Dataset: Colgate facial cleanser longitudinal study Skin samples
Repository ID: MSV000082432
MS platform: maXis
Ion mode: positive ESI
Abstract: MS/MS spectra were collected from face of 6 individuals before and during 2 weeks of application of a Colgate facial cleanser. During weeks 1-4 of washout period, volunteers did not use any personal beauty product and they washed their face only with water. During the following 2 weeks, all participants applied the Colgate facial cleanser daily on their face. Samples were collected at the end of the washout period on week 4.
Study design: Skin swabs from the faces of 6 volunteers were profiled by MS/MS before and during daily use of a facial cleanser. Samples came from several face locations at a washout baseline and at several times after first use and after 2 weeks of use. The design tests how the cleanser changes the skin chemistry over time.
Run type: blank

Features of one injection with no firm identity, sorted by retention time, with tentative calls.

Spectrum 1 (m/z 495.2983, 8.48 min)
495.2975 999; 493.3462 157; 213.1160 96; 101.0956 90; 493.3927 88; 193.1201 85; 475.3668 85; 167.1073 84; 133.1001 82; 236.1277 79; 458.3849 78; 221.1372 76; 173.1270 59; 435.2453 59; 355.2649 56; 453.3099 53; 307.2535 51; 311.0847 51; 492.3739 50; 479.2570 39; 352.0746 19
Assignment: The ion is C29H45NaO3P+. Another ion of the same compound would help confirm this.

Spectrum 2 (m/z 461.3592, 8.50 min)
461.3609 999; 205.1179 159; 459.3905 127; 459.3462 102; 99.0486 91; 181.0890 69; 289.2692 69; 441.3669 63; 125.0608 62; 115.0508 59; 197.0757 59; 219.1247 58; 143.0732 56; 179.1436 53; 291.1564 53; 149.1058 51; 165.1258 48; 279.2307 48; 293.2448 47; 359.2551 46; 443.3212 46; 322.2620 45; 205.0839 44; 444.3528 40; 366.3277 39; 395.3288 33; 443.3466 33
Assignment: Mass differences fit H2O to 443.3466. Low-mass fragments fit 125.0608 C7H9O2+. No confident formula. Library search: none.

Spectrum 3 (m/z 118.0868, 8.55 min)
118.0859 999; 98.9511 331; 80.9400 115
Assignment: Ion formula probably C5H12NO2+.

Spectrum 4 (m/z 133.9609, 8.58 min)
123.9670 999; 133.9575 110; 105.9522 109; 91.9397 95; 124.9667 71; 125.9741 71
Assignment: Likely inorganic or metal-containing ion. This scan alone may not settle the call. Confidence 0.69.

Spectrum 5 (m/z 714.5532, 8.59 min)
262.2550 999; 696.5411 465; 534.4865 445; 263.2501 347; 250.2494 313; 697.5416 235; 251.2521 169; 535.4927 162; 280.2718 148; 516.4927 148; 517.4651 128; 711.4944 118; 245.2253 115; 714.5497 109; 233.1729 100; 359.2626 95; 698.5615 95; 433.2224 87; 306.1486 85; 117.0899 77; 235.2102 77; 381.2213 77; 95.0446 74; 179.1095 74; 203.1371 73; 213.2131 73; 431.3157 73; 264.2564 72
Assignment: The ion is C40H76NO9+.

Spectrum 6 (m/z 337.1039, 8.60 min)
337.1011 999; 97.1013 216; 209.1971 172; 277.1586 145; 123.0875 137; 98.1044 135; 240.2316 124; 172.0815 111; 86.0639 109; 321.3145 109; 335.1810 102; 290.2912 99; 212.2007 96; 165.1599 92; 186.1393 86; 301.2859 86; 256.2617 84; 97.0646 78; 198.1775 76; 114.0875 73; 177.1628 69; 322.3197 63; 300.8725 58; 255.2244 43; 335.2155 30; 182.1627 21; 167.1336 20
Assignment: Ion formula probably C18H18NaO5+. This scan alone may not settle the call.

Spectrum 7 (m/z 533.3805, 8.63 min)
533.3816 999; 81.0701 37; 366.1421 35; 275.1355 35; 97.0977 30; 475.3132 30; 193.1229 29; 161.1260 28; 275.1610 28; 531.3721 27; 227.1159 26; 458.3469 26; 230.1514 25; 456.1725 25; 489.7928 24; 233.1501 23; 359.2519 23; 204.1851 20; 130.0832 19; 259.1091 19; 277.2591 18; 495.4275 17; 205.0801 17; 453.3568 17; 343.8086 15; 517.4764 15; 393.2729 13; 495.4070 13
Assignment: Mass differences fit C2H5NO2 to 458.3469. Low-mass fragments fit 81.0701 C6H9+. No confident formula. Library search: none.

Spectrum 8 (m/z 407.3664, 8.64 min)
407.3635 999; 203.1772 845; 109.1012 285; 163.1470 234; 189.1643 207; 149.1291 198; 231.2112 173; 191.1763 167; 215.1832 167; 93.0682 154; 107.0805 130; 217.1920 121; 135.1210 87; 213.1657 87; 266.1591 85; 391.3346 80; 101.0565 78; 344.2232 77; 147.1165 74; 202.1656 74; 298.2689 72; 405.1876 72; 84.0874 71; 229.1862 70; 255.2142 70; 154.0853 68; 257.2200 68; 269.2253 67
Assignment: Ion formula probably C30H47+.

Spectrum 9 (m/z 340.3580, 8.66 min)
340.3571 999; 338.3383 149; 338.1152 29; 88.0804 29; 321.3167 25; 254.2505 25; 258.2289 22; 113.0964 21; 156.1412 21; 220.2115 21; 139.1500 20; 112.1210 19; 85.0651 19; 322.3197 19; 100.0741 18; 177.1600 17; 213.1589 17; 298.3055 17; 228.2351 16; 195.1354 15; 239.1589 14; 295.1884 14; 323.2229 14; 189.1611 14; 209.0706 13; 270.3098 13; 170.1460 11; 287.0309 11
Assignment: Ion formula probably C22H46NO+. This scan alone may not settle the call.

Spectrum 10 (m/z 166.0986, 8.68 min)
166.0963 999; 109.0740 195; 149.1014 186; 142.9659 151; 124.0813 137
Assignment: Ion formula probably C8H12N3O+. This scan alone may not settle the call.

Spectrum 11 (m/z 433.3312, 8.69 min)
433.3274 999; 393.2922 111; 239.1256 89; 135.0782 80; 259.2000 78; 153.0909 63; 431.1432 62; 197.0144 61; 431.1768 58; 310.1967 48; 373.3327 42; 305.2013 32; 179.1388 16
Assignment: Ion formula probably C27H45O4+. This scan alone may not settle the call.

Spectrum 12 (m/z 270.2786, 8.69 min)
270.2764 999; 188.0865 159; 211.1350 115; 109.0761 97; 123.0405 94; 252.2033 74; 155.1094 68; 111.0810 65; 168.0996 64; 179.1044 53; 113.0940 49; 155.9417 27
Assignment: Ion formula probably C17H36NO+. This scan alone may not settle the call.

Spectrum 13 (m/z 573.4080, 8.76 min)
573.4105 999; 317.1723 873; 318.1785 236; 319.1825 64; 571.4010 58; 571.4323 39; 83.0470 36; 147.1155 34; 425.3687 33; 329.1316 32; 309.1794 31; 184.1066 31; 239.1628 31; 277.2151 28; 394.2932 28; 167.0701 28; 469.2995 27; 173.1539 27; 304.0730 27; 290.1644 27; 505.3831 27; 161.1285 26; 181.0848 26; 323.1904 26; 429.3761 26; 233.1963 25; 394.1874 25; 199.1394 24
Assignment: Likely formula C33H58O6 ([M+Na]+, ion C33H58NaO6+). Confidence 0.84.
Fragment ions: 83.0470 C3H8NaO+ | 317.1723 C17H26NaO4+ | 573.4105 C33H58NaO6+ precursor

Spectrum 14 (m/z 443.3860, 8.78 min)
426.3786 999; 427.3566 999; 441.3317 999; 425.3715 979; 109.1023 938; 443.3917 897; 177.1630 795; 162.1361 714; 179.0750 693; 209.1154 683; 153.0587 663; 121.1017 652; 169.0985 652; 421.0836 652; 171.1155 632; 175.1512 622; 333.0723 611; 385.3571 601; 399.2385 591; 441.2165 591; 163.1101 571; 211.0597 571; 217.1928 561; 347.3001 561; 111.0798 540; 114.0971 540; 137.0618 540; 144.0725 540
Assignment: Ion formula probably C30H51O2+. Much of the strong signal is not assigned to this ion.

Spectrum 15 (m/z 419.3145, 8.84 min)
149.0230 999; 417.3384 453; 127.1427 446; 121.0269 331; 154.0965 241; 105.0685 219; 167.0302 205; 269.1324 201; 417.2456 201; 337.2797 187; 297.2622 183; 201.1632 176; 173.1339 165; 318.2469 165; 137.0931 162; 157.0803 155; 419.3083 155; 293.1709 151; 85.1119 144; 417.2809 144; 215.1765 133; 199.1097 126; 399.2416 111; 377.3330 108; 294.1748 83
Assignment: Ion formula probably C26H43O4+. Much of the strong signal is not assigned to this ion.

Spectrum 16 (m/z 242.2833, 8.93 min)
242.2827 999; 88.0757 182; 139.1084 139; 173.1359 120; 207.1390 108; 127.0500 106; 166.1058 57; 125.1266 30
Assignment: Ion formula probably C16H36N+.

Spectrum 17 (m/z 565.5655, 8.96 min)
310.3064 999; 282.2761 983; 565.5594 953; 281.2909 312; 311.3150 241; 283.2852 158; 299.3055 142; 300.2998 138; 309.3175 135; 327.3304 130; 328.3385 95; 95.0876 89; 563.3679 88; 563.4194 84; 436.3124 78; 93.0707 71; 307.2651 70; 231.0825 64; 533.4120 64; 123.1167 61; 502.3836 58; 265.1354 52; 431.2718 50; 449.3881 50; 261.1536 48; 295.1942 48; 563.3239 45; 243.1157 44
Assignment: Low-mass fragments fit 123.1167 C9H15+, 93.0707 C7H9+. No confident formula. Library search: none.

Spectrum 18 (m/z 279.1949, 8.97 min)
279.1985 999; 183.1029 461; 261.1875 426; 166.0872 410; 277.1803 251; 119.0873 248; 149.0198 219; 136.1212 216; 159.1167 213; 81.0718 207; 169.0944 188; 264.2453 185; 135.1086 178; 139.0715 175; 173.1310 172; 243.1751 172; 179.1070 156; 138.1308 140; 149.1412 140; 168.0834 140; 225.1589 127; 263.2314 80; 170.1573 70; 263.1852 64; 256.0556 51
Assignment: Mass differences fit 2 H2O to 243.1751. Low-mass fragments fit 159.1167 C12H15+. No confident formula. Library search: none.

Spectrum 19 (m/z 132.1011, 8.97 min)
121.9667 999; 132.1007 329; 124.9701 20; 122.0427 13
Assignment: Ion formula probably C6H14NO2+. Much of the strong signal is not assigned to this ion.
